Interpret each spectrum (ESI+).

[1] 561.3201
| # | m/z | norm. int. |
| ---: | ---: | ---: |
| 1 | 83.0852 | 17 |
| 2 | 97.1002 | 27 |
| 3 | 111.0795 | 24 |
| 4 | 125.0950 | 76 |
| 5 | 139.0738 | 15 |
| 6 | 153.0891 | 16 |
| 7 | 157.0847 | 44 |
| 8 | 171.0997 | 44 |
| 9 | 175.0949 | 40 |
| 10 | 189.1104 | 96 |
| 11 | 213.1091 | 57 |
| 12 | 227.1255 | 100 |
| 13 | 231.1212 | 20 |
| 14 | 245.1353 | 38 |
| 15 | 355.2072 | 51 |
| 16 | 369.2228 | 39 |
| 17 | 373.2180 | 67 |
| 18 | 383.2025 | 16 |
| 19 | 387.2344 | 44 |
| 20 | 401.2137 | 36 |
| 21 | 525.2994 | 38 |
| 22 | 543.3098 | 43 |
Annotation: Neutral losses: H2O to 543.3098, 2 H2O to 525.2994. By mass alone: 97.1002 C7H13+, 83.0852 C6H11+. Candidate ion formulas, none certain: C33H46NaO6+, score 0.39. It comes off at 332 s.

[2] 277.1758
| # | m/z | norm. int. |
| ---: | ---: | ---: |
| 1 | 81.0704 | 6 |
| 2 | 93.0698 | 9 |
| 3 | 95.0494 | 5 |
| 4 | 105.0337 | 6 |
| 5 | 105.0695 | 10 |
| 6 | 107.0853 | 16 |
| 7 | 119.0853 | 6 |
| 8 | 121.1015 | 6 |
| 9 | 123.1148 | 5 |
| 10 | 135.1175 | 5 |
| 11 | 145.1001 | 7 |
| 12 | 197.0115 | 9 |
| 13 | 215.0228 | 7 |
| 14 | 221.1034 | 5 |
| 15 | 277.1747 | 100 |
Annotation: [M+Na]+ of C15H26O3; best candidate, uncertain: 6-Acetoxydihydrotheaspirane, CC(=O)OC1(C)CCCC(C)(C)C12CCC(C)O2. This scan alone may not settle the call. It comes off at 316 s.
Ranked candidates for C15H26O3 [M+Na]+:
6-Acetoxydihydrotheaspirane, CC(=O)OC1(C)CCCC(C)(C)C12CCC(C)O2 0.52
something else 0.48
Assigned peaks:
m/z 81.0704 C6H9+ (C9H17NaO3 lost)
m/z 93.0698 C7H9+ (C8H17NaO3 lost)
m/z 95.0494 C6H7O+ (C9H19NaO2 lost)
m/z 105.0337 C7H5O+ (C8H21NaO2 lost)
m/z 107.0853 C8H11+ (C7H15NaO3 lost)
m/z 119.0853 C9H11+ (C6H15NaO3 lost)
m/z 121.1015 C9H13+ (C6H13NaO3 lost)
m/z 135.1175 C10H15+ (C5H11NaO3 lost)
m/z 277.1747 precursor

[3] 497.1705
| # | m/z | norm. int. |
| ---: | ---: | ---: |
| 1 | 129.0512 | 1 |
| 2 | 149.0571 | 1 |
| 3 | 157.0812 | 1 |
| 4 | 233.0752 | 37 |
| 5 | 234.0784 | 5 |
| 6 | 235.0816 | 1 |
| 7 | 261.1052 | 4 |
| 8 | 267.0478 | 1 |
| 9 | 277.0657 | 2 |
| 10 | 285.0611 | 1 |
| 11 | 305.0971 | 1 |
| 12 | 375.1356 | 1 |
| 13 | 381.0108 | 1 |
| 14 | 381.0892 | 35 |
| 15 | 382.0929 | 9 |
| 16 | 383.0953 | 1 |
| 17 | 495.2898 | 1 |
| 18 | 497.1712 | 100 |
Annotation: Tentative composition C23H29O12+. This spectrum alone may not be enough to confirm it. It comes off at 341 s.

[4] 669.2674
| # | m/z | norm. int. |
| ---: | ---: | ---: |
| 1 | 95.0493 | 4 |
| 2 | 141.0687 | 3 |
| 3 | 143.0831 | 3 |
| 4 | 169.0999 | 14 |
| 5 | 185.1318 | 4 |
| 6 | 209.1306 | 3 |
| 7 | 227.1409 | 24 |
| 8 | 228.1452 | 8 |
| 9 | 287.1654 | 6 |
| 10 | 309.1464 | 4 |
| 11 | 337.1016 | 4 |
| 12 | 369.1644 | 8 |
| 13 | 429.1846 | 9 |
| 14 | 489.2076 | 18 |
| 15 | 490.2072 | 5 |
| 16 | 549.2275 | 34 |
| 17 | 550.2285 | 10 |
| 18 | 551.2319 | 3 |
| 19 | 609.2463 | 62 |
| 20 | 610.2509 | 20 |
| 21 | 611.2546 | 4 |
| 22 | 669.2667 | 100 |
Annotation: Tentative composition C30H46NaO15+. This scan alone may not settle the call. It comes off at 318 s.
Assigned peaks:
m/z 95.0493 C6H7O+
m/z 369.1644 C20H26NaO5+
m/z 429.1846 C22H30NaO7+
m/z 489.2076 C24H34NaO9+ (C6H12O6 lost)
m/z 609.2463 C28H42NaO13+ (C2H4O2 lost)
m/z 669.2667 precursor

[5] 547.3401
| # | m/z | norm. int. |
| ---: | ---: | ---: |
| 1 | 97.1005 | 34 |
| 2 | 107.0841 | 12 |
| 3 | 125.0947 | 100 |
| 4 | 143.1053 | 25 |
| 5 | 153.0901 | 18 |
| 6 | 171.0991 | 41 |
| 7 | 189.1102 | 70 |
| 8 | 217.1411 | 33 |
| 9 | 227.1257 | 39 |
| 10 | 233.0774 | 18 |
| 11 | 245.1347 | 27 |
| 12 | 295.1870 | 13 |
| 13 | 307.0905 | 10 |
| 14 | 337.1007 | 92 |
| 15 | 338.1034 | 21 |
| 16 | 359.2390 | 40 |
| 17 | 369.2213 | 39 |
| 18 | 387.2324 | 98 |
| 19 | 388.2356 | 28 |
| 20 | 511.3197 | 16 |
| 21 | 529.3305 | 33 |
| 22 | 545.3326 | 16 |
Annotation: Neutral losses: H2O to 529.3305, 2 H2O to 511.3197. By mass alone: 97.1005 C7H13+. It comes off at 337 s.

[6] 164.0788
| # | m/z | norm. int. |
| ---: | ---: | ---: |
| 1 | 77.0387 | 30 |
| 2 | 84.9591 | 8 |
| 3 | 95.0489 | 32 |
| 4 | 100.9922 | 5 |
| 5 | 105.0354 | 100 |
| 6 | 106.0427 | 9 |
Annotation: The ion is C10H11O2+. The selected precursor is its M+1 isotope peak. It comes off at 306 s.

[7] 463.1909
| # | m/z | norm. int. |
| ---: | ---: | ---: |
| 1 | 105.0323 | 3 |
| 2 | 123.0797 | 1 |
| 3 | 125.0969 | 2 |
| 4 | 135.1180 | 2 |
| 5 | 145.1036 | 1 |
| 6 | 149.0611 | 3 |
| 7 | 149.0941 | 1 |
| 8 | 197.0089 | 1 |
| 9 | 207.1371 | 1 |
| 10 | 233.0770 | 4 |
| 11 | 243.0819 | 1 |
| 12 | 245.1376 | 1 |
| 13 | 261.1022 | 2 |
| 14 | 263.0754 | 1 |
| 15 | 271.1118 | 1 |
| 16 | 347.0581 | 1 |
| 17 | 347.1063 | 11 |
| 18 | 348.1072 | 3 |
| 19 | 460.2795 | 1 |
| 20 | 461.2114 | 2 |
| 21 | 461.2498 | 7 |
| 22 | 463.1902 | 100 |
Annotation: Tentative composition C22H32NaO9+. This scan alone may not settle the call. It comes off at 319 s.

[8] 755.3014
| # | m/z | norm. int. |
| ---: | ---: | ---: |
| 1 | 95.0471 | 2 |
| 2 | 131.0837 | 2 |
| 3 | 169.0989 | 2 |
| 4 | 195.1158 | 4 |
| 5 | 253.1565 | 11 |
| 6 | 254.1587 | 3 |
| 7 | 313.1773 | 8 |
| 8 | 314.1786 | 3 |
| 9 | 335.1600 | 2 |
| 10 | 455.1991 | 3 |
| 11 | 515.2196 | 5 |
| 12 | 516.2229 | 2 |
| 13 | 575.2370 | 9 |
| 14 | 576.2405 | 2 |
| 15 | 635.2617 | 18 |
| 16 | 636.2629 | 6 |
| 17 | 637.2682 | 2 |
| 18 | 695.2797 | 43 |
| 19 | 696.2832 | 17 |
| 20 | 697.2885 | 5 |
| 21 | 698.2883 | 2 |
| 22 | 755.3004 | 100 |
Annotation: Neutral losses: C2H4O2 to 695.2797, C6H12O6 to 575.2370. It comes off at 330 s.

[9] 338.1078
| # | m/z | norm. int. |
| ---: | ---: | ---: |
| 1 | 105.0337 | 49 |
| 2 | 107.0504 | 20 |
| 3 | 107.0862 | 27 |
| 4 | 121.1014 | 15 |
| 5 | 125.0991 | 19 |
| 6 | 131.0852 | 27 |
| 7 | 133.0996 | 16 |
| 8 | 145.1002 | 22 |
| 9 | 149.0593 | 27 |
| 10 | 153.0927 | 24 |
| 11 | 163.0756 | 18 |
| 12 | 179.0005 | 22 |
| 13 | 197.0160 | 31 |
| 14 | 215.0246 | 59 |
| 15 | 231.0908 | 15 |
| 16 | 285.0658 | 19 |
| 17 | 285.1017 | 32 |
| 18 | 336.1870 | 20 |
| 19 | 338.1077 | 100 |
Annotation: Tentative composition C18H18NaO5+. The selected precursor is its M+1 isotope peak. It comes off at 296 s.

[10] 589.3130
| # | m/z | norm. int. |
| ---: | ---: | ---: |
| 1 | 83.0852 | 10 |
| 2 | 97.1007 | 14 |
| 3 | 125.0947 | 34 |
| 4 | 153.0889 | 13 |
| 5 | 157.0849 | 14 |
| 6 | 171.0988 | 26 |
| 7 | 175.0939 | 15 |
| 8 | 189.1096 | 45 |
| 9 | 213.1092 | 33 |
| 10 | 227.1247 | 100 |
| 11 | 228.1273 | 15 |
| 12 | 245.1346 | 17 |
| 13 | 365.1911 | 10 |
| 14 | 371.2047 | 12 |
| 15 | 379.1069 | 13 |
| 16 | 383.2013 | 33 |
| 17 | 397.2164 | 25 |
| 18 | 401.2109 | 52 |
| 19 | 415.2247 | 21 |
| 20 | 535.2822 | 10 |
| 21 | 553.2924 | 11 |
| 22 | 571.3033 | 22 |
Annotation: Neutral losses: H2O to 571.3033, 2 H2O to 553.2924, 3 H2O to 535.2822. By mass alone: 97.1007 C7H13+, 83.0852 C6H11+. It comes off at 340 s.

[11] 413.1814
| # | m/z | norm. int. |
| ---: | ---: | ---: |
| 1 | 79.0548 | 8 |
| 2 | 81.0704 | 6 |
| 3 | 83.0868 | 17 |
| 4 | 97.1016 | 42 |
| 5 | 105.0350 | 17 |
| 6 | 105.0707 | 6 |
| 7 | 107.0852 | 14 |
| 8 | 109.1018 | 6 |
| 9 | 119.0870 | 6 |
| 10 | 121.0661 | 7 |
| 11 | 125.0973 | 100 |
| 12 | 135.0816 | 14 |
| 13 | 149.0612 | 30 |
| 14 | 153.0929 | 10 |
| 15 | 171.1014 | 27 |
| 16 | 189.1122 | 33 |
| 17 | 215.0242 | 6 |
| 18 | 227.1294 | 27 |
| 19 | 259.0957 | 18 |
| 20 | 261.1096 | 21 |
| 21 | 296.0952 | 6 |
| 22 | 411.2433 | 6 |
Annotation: Likely formula C20H28O9 ([M+H]+, ion C20H29O9+). This scan alone may not settle the call. It comes off at 288 s.
Assigned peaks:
m/z 79.0548 C6H7+
m/z 81.0704 C6H9+
m/z 83.0868 C6H11+
m/z 97.1016 C7H13+
m/z 105.0350 C7H5O+
m/z 105.0707 C8H9+
m/z 107.0852 C8H11+
m/z 109.1018 C8H13+
m/z 119.0870 C9H11+
m/z 121.0661 C8H9O+
m/z 125.0973 C8H13O+
m/z 135.0816 C9H11O+
m/z 149.0612 C9H9O2+
m/z 153.0929 C9H13O2+
m/z 171.1014 C9H15O3+
m/z 189.1122 C9H17O4+
m/z 227.1294 C12H19O4+ (C8H10O5 lost)
m/z 261.1096 C15H17O4+ (C5H12O5 lost)

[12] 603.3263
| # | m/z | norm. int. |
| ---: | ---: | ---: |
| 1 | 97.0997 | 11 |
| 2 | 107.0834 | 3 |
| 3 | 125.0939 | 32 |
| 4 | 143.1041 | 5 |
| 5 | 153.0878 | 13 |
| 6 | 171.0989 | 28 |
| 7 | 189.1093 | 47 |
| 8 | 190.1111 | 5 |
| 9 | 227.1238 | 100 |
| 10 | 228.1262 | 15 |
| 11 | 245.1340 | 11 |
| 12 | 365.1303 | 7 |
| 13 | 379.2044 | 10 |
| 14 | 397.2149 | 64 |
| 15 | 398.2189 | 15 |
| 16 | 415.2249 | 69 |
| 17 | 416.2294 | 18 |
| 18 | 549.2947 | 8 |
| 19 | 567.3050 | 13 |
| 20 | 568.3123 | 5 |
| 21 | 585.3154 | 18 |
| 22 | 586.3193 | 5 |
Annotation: Tentative composition C30H49O12+. The selected precursor is its M+2 isotope peak. It comes off at 350 s.

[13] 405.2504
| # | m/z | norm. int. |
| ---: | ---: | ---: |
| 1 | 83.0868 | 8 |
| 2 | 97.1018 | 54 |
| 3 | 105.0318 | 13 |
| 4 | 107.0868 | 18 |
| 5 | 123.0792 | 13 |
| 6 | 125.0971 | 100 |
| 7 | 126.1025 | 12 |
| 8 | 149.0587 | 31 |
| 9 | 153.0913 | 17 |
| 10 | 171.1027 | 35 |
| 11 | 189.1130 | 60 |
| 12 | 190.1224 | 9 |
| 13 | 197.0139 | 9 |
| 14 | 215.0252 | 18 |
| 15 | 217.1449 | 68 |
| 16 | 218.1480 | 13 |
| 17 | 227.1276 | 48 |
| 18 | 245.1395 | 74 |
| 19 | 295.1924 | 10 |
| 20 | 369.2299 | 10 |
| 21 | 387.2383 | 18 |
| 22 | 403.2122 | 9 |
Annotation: Tentative composition C20H37O8+. It comes off at 280 s.
Assigned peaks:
m/z 83.0868 C6H11+
m/z 97.1018 C7H13+
m/z 107.0868 C8H11+
m/z 123.0792 C8H11O+
m/z 125.0971 C8H13O+
m/z 149.0587 C9H9O2+
m/z 153.0913 C9H13O2+
m/z 171.1027 C9H15O3+
m/z 189.1130 C9H17O4+
m/z 217.1449 C11H21O4+ (C9H16O4 lost)
m/z 227.1276 C12H19O4+ (C8H18O4 lost)
m/z 245.1395 C12H21O5+ (C8H16O3 lost)
m/z 295.1924 C17H27O4+ (C3H10O4 lost)
m/z 369.2299 C20H33O6+ (2 H2O lost)
m/z 387.2383 C20H35O7+ (H2O lost)

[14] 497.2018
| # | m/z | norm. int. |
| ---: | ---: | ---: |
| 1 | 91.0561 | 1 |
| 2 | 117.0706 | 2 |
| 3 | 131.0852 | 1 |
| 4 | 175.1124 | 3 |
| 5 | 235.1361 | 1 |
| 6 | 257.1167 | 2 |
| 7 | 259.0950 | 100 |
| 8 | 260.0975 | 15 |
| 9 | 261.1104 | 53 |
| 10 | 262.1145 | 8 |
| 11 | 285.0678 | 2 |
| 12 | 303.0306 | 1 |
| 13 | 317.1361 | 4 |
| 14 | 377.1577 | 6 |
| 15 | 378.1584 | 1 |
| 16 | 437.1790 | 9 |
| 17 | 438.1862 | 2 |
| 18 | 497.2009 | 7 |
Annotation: Likely formula C22H34O11 ([M+Na]+, ion C22H34NaO11+). This scan alone may not settle the call. It comes off at 288 s.
Assigned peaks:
m/z 437.1790 C20H30NaO9+ (C2H4O2 lost)
m/z 497.2009 precursor

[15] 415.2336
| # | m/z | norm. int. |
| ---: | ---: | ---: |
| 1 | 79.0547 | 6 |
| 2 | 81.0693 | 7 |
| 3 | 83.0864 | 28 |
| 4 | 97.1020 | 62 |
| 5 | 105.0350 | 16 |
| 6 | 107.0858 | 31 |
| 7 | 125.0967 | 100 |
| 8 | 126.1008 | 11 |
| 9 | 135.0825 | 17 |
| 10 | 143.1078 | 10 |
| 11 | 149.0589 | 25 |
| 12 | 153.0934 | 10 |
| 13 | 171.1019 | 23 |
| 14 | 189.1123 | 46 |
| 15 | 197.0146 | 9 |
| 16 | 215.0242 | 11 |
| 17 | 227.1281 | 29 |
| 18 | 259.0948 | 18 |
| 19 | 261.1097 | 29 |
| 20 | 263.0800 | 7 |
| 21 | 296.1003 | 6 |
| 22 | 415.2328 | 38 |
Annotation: The ion is C21H35O8+. This scan alone may not settle the call. It comes off at 289 s.
Assigned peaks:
m/z 79.0547 C6H7+
m/z 81.0693 C6H9+
m/z 83.0864 C6H11+
m/z 97.1020 C7H13+
m/z 105.0350 C7H5O+
m/z 107.0858 C8H11+
m/z 125.0967 C8H13O+
m/z 135.0825 C9H11O+
m/z 143.1078 C8H15O2+
m/z 149.0589 C9H9O2+
m/z 171.1019 C9H15O3+
m/z 189.1123 C9H17O4+
m/z 227.1281 C12H19O4+ (C9H16O4 lost)
m/z 415.2328 precursor

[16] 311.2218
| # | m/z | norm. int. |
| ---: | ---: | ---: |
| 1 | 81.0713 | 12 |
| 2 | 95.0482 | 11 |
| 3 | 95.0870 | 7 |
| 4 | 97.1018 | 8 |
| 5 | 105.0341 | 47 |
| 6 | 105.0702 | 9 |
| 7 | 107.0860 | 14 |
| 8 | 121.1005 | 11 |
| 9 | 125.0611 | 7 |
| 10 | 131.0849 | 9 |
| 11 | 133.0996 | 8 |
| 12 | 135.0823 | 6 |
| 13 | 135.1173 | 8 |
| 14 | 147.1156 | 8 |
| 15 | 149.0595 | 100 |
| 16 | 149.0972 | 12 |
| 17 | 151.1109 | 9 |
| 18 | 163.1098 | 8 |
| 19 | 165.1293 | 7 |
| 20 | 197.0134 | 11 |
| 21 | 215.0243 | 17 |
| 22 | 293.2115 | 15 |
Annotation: Likely formula C18H30O4 ([M+H]+, ion C18H31O4+). It comes off at 296 s.
Assigned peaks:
m/z 81.0713 C6H9+
m/z 95.0482 C6H7O+
m/z 95.0870 C7H11+
m/z 97.1018 C7H13+
m/z 105.0341 C7H5O+
m/z 105.0702 C8H9+
m/z 107.0860 C8H11+
m/z 121.1005 C9H13+ (C9H18O4 lost)
m/z 125.0611 C7H9O2+ (C11H22O2 lost)
m/z 131.0849 C10H11+ (C8H20O4 lost)
m/z 133.0996 C10H13+ (C8H18O4 lost)
m/z 135.0823 C9H11O+ (C9H20O3 lost)
m/z 135.1173 C10H15+ (C8H16O4 lost)
m/z 147.1156 C11H15+ (C7H16O4 lost)
m/z 149.0595 C9H9O2+ (C9H22O2 lost)
m/z 149.0972 C10H13O+ (C8H18O3 lost)
m/z 151.1109 C10H15O+ (C8H16O3 lost)
m/z 165.1293 C11H17O+ (C7H14O3 lost)
m/z 293.2115 C18H29O3+ (H2O lost)

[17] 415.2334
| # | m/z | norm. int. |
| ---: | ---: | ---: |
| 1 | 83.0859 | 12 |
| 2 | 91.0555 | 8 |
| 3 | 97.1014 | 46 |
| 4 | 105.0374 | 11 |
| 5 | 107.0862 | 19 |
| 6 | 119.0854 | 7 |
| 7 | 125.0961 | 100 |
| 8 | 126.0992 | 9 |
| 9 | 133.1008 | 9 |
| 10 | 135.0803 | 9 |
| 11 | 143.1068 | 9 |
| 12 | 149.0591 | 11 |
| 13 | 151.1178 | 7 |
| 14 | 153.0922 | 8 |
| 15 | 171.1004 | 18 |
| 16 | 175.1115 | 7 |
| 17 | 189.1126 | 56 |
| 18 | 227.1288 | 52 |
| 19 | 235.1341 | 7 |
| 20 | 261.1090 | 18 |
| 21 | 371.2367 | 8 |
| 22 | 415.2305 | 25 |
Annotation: Tentative composition C21H35O8+. It comes off at 292 s.
Assigned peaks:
m/z 83.0859 C6H11+
m/z 91.0555 C7H7+
m/z 97.1014 C7H13+
m/z 107.0862 C8H11+
m/z 119.0854 C9H11+
m/z 125.0961 C8H13O+
m/z 133.1008 C10H13+
m/z 135.0803 C9H11O+
m/z 143.1068 C8H15O2+
m/z 149.0591 C9H9O2+
m/z 153.0922 C9H13O2+
m/z 171.1004 C9H15O3+
m/z 175.1115 C12H15O+
m/z 189.1126 C9H17O4+
m/z 227.1288 C12H19O4+ (C9H16O4 lost)
m/z 235.1341 C14H19O3+ (C7H16O5 lost)
m/z 415.2305 precursor

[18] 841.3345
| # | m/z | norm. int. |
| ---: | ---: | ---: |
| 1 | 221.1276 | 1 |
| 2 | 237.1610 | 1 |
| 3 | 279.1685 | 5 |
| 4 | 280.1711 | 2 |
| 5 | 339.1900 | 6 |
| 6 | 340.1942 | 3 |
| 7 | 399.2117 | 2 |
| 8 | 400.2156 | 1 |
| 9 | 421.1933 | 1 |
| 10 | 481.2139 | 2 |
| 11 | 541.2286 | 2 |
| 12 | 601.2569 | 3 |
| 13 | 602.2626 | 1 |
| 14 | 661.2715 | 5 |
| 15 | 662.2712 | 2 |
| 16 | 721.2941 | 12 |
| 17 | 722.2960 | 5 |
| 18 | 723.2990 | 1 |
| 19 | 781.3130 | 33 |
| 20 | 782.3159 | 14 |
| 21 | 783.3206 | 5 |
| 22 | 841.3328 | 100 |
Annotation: Neutral losses: C2H4O2 to 781.3130, C6H12O6 to 661.2715. It comes off at 342 s.

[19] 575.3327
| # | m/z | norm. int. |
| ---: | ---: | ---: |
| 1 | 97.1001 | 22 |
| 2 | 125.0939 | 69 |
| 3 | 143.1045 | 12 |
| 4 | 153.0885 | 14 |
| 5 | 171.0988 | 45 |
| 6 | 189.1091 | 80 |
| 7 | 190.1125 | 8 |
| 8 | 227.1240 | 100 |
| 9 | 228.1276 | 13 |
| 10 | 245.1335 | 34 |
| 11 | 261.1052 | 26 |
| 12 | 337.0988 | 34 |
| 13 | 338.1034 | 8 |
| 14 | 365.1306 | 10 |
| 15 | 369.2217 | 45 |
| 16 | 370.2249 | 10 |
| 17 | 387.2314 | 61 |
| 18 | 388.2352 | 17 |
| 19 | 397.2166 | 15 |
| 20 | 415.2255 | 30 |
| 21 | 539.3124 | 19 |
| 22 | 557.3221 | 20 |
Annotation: Neutral losses: H2O to 557.3221, 2 H2O to 539.3124. By mass alone: 97.1001 C7H13+. It comes off at 344 s.

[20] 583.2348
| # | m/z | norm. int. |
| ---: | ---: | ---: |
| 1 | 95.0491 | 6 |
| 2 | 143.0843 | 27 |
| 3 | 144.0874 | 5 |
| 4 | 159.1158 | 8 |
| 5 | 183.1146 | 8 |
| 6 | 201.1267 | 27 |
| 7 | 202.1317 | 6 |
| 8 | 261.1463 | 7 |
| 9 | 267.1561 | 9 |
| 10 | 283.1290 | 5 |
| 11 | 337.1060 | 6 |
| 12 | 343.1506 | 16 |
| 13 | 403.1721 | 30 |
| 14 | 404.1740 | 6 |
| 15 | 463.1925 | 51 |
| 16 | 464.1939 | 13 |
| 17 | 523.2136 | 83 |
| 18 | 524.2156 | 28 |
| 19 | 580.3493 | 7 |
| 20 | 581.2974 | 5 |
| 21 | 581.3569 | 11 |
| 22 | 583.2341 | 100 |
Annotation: Tentative composition C26H40NaO13+. It comes off at 304 s.
Assigned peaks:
m/z 95.0491 C6H7O+
m/z 267.1561 C13H24NaO4+
m/z 283.1290 C16H20NaO3+
m/z 343.1506 C18H24NaO5+
m/z 403.1721 C20H28NaO7+ (C6H12O6 lost)
m/z 523.2136 C24H36NaO11+ (C2H4O2 lost)
m/z 583.2341 precursor

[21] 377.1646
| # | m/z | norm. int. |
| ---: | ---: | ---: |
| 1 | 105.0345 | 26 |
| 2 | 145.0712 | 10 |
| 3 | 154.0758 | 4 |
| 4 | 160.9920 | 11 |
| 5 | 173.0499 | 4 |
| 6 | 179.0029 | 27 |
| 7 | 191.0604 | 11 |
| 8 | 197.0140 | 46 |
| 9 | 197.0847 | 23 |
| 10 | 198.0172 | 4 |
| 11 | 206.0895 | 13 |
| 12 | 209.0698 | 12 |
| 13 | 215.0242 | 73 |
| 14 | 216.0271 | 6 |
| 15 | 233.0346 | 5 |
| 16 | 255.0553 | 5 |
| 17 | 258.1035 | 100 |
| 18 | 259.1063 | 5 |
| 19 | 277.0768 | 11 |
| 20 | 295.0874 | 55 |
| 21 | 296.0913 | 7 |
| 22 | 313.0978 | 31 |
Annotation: Candidate ion formulas, none certain: C18H25N4O3S+, score 0.16. It comes off at 278 s.

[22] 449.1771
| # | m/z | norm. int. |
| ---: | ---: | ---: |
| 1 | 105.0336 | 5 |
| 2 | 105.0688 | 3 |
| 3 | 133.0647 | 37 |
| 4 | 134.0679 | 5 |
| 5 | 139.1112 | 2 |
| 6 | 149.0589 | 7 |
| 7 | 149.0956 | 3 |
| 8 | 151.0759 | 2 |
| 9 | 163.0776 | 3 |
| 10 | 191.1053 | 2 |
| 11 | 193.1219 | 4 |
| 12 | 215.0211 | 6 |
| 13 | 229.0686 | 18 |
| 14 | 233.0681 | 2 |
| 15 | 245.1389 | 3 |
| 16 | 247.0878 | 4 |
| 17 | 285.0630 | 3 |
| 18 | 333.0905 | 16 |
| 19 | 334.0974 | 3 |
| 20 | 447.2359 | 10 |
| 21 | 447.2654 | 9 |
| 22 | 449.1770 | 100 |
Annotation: Tentative composition C21H30NaO9+. This scan alone may not settle the call. It comes off at 306 s.
Assigned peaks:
m/z 105.0336 C7H5O+
m/z 133.0647 C9H9O+
m/z 151.0759 C9H11O2+
m/z 163.0776 C10H11O2+
m/z 215.0211 C8H7O7+
m/z 233.0681 C9H13O7+
m/z 285.0630 C12H13O8+ (C9H17NaO lost)
m/z 449.1770 precursor

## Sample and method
Source: Homo sapiens
Instrument: maXis
Preparation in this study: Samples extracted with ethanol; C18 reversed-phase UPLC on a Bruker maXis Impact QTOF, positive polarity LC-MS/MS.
Material: oral cavity swab
Method: C18 RP-UPLC maXis Impact positive mode
Clinical group: healthy late preterm infant
